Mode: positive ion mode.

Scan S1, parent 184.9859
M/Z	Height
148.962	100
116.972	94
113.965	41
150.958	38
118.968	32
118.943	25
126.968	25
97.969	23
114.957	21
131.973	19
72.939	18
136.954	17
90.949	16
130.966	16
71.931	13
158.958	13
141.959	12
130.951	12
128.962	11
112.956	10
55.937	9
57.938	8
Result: Likely inorganic or metal-containing ion. RT 13.3 min.

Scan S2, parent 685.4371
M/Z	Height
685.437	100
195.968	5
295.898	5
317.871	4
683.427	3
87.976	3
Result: Ion formula C42H63NaO4P+; adduct and structure open. Another ion of the same compound would help confirm this. RT 11.7 min.

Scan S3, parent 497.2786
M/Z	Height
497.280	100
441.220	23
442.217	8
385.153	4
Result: Ion formula C28H43NaO4P+; adduct and structure open. Another ion of the same compound would help confirm this. RT 8.2 min.

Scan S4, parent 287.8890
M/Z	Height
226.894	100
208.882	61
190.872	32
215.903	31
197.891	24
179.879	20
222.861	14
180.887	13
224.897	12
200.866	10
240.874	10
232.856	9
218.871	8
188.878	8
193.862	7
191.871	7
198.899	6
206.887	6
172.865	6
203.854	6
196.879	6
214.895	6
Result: Likely inorganic or metal-containing ion. RT 13.3 min.

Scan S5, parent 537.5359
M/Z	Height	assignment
282.280	100	C18H36NO+
283.283	24
299.306	21	C18H39N2O+
281.296	15	C18H37N2+
300.309	4
537.532	2	C34H69N2O2+ (precursor)
Result: [M+H]+ of C34H68N2O2; a weak lead is N-[2-(hexadecanoylamino)ethyl]hexadecanamide, CCCCCCCCCCCCCCCC(=O)NCCNC(=O)CCCCCCCCCCCCCCC or something close to it. Likely class: Fatty Acyls. RT 12.0 min.
Chance of each structure for C34H68N2O2 [M+H]+: N-[2-(hexadecanoylamino)ethyl]hexadecanamide, CCCCCCCCCCCCCCCC(=O)NCCNC(=O)CCCCCCCCCCCCCCC (68%); something else (32%)

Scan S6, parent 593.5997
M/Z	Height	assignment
310.311	100	C20H40NO+
311.313	26
327.336	23
309.328	12	C20H41N2+
328.341	7
173.991	7
368.953	7
195.972	6
263.956	5
369.954	5
Result: [M+H]+ of C38H76N2O2; a weak lead is CCCCCCCCCCCCCCCCCC(=O)NCCNC(=O)CCCCCCCCCCCCCCCCC or something close to it. A better scan would help confirm this. RT 12.0 min.
Chance of each structure for C38H76N2O2 [M+H]+: CCCCCCCCCCCCCCCCCC(=O)NCCNC(=O)CCCCCCCCCCCCCCCCC (67%); something else (33%)

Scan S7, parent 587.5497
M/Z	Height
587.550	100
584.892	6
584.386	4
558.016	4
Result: Ion formula C36H72N2NaO2+; adduct and structure open. Another ion of the same compound would help confirm this. RT 8.9 min.

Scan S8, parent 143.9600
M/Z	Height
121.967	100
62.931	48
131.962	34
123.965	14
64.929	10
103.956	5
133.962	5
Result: Likely inorganic or metal-containing ion. RT 12.9 min.

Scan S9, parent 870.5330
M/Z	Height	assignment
438.297	100	C23H40N3O5+
320.160	88	C14H20N6O3+•
325.213	80	C17H29N2O4+
439.300	23
86.097	20	C5H12N+
321.164	17
326.215	17
551.382	16
297.220	13	C19H27N3+•
155.082	12	C7H11N2O2+
433.244	11
410.299	7	C17H40N5O6+
552.384	7
434.254	5	C24H36NO6+
327.220	4
322.170	3
223.107	3
553.381	2
Result: Best ion formula, uncertain: C45H72N7O10+. RT 6.7 min.

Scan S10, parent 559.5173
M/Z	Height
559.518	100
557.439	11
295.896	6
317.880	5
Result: Likely inorganic or metal-containing ion. A better scan would help confirm this. RT 11.9 min.

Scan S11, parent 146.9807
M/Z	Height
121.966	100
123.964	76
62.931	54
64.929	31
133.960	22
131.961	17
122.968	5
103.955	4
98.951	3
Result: Likely inorganic or metal-containing ion. RT 12.0 min.

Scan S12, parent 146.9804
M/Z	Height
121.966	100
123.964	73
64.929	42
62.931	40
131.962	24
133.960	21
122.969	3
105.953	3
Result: Likely inorganic or metal-containing ion. RT 12.5 min.

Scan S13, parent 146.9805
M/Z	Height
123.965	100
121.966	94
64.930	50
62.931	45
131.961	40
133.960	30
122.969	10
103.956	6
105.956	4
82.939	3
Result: Likely inorganic or metal-containing ion. RT 13.0 min.

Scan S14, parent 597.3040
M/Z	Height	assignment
337.275	100	C21H37O3+
338.279	28
155.010	15	C3H8O5P+
263.234	5
98.985	5	H4O4P+
173.023	4
261.035	3
123.118	3
109.102	3
95.086	3
121.101	3
339.279	3
137.133	2
245.227	2
335.079	2
Result: A weak lead: LPI 18:2, C27H49O12P, [M+H]+. RT 6.5 min.

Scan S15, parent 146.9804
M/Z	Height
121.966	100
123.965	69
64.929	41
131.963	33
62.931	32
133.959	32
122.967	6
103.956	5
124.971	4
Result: Likely inorganic or metal-containing ion. RT 11.5 min.

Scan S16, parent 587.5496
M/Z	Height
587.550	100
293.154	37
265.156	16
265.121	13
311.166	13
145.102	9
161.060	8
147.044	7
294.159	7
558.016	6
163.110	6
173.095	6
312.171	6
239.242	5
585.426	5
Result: Best ion formula, uncertain: C36H72N2NaO2+. Another ion of the same compound would help confirm this. RT 9.3 min.

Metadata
Organism or sample type: Coffea arabica
Instrument: maXis
Study design: Coffee products (ground, whole-bean and brewed) were profiled by untargeted LC-MS/MS as part of a food metabolomics class project. The design compares solid coffee extracts with brewed liquid coffee extracts across commercial products.
Extract: ethanol-water (9:1)
Method: C18 reverse phase UHPLC, maXis Impact HD, ESI positive
Coffee form: ground
Latitude and longitude as deposited: 32.87 N, 117.23 W
Material: brewed liquid coffee
Project: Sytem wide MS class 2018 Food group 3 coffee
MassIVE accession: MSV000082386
